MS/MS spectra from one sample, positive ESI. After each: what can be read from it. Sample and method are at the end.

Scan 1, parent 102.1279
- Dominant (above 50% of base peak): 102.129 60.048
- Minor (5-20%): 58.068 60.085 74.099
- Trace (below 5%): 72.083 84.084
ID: Ion formula probably C6H16N+. Retention time: 7.9 min.

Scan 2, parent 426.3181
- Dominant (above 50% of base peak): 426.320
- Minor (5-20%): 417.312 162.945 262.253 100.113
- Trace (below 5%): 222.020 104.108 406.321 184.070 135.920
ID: Low-mass fragments fit 104.108 C5H14NO+, 100.113 C6H14N+. No confident formula. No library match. Retention time: 7.9 min.

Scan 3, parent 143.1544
- Dominant (above 50% of base peak): 143.154 [precursor]
- Minor (5-20%): 59.063 101.108 [C5H13N2+] 84.082 [C5H10N+]
- Trace (below 5%): 102.093 60.046
ID: Ion C8H19N2+, likely [M+H]+ of C8H18N2; structure open. (p = 0.87). Retention time: 7.8 min.
Possible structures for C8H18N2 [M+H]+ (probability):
- N,N'-di(propan-2-yl)ethene-1,2-diamine, CC(C)NC=CNC(C)C: 6%
- N,N'-di(propan-2-yl)ethanimidamide, CC(=NC(C)C)NC(C)C: 6%
- something else: 88%

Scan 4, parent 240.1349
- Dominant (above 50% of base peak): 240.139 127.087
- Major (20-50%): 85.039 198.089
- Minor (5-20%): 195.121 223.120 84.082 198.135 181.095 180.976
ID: Losses from the precursor: C3H6 to 198.089. Low-mass fragments fit 127.087 C6H11N2O+, 85.039 C3H5N2O+. No confident formula. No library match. Retention time: 8.6 min.

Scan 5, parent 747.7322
- Dominant (above 50% of base peak): 630.616 [C42H80NO2+]
- Major (20-50%): 648.627 [C42H82NO3+] 747.730 [precursor]
- Minor (5-20%): 262.252 [C18H32N+] 612.605
- Trace (below 5%): 264.268 [C18H34N+]
ID: A weak lead: Cer 48:3;O2, C48H91NO3, [M+NH4]+. (p = 0.63). Retention time: 8.5 min.

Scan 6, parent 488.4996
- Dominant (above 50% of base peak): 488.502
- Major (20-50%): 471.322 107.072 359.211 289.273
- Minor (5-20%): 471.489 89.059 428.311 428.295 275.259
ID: Low-mass fragments fit 89.059 C4H9O2+. Often a marker: 89.059 (polyethylene glycol unit); isomers are possible. No confident formula. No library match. Retention time: 8.0 min.

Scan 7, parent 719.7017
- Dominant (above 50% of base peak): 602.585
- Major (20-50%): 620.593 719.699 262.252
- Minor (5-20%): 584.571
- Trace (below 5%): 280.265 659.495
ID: Ranked ion formulas (unconfirmed): C46H91N2O3+ (score 0.66, explains 61%). If right, neutral C46H90N2O3, [M+H]+. Assuming C46H91N2O3+: assigned ions: 602.585 C40H76NO2+, 262.252 C18H32N+. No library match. Retention time: 8.1 min.

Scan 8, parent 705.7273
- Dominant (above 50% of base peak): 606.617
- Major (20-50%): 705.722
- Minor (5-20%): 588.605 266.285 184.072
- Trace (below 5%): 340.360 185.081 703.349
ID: Ranked ion formulas (unconfirmed): C46H93N2O2+ (score 0.14, explains 62%). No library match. Retention time: 8.6 min.

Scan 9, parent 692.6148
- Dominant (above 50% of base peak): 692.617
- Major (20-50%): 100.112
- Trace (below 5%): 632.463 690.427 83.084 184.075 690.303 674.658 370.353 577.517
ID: Low-mass fragments fit 100.112 C6H14N+. Ranked ion formulas (unconfirmed): C43H82NO5+ (score 0.15, explains 44%). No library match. Retention time: 7.6 min.

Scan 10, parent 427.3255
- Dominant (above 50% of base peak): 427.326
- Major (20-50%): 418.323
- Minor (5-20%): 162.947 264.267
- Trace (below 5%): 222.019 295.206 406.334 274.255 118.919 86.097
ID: Low-mass fragments fit 86.097 C5H12N+. No confident formula. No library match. Retention time: 8.3 min.

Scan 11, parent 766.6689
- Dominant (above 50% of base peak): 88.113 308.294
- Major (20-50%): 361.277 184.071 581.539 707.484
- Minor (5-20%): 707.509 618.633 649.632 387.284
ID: Low-mass fragments fit 88.113 C5H14N+. No confident formula. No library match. Retention time: 8.6 min.

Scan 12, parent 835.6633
- Dominant (above 50% of base peak): 835.661 [precursor]
- Major (20-50%): 776.589 [C44H84NNaO6P+]
- Minor (5-20%): 652.597
ID: [M+Na]+ of SM 42:2;O2, C47H93N2O6P. (p = 0.95). Retention time: 7.7 min.

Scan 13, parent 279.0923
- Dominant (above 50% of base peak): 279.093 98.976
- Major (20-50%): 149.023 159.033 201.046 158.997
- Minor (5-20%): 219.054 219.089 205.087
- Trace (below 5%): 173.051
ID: Composition C18H16OP+; not identified further. Some main peaks are unassigned, so the spectrum may be mixed. Retention time: 7.9 min.

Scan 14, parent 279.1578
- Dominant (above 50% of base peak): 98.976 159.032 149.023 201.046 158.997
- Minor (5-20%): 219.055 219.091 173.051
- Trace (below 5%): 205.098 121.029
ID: Likely calcium adduct ion: CaC10H27N2O4+. (p = 0.73). Retention time: 7.6 min.

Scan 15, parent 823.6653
- Dominant (above 50% of base peak): 823.662 [precursor]
- Major (20-50%): 764.591 [C43H84NNaO6P+]
- Minor (5-20%): 640.599
ID: [M+Na]+ of SM 41:1;O2, C46H93N2O6P. (p = 0.95). Retention time: 8.0 min.

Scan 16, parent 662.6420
- Dominant (above 50% of base peak): 644.631 [C43H82NO2+]
- Major (20-50%): 662.641 [precursor] 278.282
- Minor (5-20%): 264.270 [C18H34N+] 626.624 [C43H80NO+]
- Trace (below 5%): 296.294 [C19H38NO+] 266.287 614.630 252.268 282.283
ID: A weak lead: Cer 43:2;O2, C43H83NO3, [M+H]+. (p = 0.59). Retention time: 8.6 min.

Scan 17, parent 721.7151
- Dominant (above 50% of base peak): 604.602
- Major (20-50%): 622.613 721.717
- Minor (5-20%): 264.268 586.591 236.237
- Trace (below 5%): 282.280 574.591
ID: Ranked ion formulas (unconfirmed): C46H93N2O3+ (score 0.25, explains 87%). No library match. Retention time: 8.4 min.

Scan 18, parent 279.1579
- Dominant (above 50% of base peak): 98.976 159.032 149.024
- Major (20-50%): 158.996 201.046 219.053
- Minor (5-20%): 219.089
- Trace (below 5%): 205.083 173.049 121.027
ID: Likely calcium adduct ion: CaC10H27N2O4+. (p = 0.73). Retention time: 8.6 min.

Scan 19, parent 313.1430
- Dominant (above 50% of base peak): 149.023 [C8H5O3+] 91.055 [C7H7+]
- Major (20-50%): 205.083 313.146 [precursor]
- Minor (5-20%): 239.074
- Trace (below 5%): 65.041 252.983
ID: [M+H]+ of C19H20O4; probably Benzyl butyl phthalate, CCCCOC(=O)c1ccccc1C(=O)OCc1ccccc1 or a near isomer. (p = 0.81). Retention time: 8.5 min.
Possible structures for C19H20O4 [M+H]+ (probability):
- Benzyl butyl phthalate, CCCCOC(=O)c1ccccc1C(=O)OCc1ccccc1: 45%
- something else: 55%

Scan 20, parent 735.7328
- Dominant (above 50% of base peak): 618.618 [C41H80NO2+]
- Major (20-50%): 636.627 [C41H82NO3+] 735.733 [precursor]
- Minor (5-20%): 264.268 [C18H34N+] 600.606 250.252 [C17H32N+]
ID: A weak lead: Cer 47:2;O2, C47H91NO3, [M+NH4]+. (p = 0.69). Retention time: 8.6 min.

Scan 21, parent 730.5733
- Dominant (above 50% of base peak): 730.572 [precursor]
- Major (20-50%): 339.289 [C21H39O3+] 392.292 [C20H43NO4P+]
- Minor (5-20%): 589.554 [C39H73O3+]
- Trace (below 5%): 462.299 [C23H45NO6P+] 712.568 307.296 294.315 367.323 466.328
ID: A weak lead: PE O-36:2, C41H80NO7P, [M+H]+. (p = 0.55). Retention time: 7.6 min.

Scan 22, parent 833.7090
- Dominant (above 50% of base peak): 833.706 [precursor]
- Minor (5-20%): 184.073 [C5H15NO4P+] 774.576
- Trace (below 5%): 764.589 671.658 774.520 650.582 [C37H81NO5P+] 823.666 640.599 670.666
ID: Ion C47H98N2O7P+, likely [M+H]+ of C47H97N2O7P; structure open. (p = 0.86). Retention time: 8.0 min.

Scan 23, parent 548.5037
- Dominant (above 50% of base peak): 475.414 [C31H55O3+] 419.351 [C27H47O3+] 548.502 [precursor]
- Major (20-50%): 149.059 [C9H9O2+] 167.070 [C9H11O3+]
- Minor (5-20%): 107.049 [C7H7O+] 531.474 [C35H63O3+] 163.112 [C11H15O+]
- Trace (below 5%): 205.121 219.173
ID: [M+NH4]+ of C35H62O3; probably Irganox 1076, CCCCCCCCCCCCCCCCCCOC(=O)CCc1cc(C(C)(C)C)c(O)c(C(C)(C)C)c1 or a near isomer. (p = 0.87). Retention time: 8.1 min.
Possible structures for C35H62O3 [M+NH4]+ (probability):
- Irganox 1076, CCCCCCCCCCCCCCCCCCOC(=O)CCc1cc(C(C)(C)C)c(O)c(C(C)(C)C)c1: 39%
- octadecyl 3-(2,3-ditert-butyl-4-hydroxyphenyl)propanoate, CCCCCCCCCCCCCCCCCCOC(=O)CCc1ccc(O)c(C(C)(C)C)c1C(C)(C)C: 3%
- something else: 58%

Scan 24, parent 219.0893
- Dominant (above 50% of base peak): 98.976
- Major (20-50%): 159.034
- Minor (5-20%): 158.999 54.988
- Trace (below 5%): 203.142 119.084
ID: Reads as metal adduct ion. (p = 0.71). Retention time: 8.0 min.

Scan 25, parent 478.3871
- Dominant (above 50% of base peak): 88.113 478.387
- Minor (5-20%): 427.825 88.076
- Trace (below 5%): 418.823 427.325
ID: Ion formula probably C29H52NO4+. A better scan would help confirm this. Retention time: 8.4 min.

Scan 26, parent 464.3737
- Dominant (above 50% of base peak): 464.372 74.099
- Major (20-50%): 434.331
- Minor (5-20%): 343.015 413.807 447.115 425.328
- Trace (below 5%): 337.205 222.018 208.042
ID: Ion formula probably C28H50NO4+. A better scan would help confirm this. Some main peaks are unassigned, so the spectrum may be mixed. Retention time: 8.7 min.

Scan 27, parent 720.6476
- Dominant (above 50% of base peak): 720.649 [precursor]
- Major (20-50%): 100.113
- Minor (5-20%): 603.593 579.532 [C37H71O4+]
- Trace (below 5%): 621.601 [C44H77O+] 262.251 [C18H32N+] 263.259 184.071 83.086 [C6H11+] 660.490
ID: Ion C45H86NO5+, likely [M+H]+ of C45H85NO5; structure open. (p = 0.70). Retention time: 8.0 min.
Possible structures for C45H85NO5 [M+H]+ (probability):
- CCCCCCCCC=CCCCCCCCC(=O)OCC(COCCN(CC)CC)OC(=O)CCCCCCCC=CCCCCCCCC: 25%
- something else: 75%

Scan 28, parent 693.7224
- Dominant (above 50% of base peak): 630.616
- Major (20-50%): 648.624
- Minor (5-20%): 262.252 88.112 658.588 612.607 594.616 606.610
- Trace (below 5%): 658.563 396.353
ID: Reads as inorganic or metal-containing ion. A better scan would help confirm this. (p = 0.78). Retention time: 8.6 min.

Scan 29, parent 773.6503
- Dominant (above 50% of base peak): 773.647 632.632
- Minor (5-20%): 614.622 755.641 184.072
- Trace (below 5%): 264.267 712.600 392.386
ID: Losses from the precursor: H2O to 755.641, C2H8NO4P to 632.632. No confident formula. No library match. Retention time: 8.2 min.

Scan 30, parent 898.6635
- Dominant (above 50% of base peak): 898.664 [precursor]
- Minor (5-20%): 839.589 [C49H85NaO7P+] 781.671
- Trace (below 5%): 799.691 619.621 [C45H79+] 715.598 780.670 618.621 [C41H80NO2+] 264.268 693.619
ID: Ion C52H94NNaO7P+, likely [M+Na]+ of C52H94NO7P; structure open. A better scan would help confirm this. (p = 0.73). Retention time: 8.1 min.

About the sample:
Source: Homo sapiens
Sample: material: plasma; treatment: rest; clinical group: healthy control; method: reversed-phase LC-MS, positive mode, QTOF
Dataset: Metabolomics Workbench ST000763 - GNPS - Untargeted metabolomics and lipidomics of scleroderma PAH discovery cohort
